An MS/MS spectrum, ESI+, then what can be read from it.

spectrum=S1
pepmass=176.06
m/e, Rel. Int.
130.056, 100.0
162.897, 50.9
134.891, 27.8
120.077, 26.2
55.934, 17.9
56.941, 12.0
Reads as inorganic or metal-containing ion. A better scan would help confirm this. Observed at 4.6 min.

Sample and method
Sample origin: Mus musculus
Instrument: ABI Sciex 5600 TripleTOF
Study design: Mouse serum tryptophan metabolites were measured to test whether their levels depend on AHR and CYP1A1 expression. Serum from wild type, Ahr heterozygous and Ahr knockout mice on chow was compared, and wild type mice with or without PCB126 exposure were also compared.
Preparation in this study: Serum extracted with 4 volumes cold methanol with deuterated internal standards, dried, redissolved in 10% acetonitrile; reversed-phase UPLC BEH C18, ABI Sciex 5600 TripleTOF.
Treatment: none (chow diet)
Genotype: Ahr heterozygous (Ahr+/-)
Material: serum
Sample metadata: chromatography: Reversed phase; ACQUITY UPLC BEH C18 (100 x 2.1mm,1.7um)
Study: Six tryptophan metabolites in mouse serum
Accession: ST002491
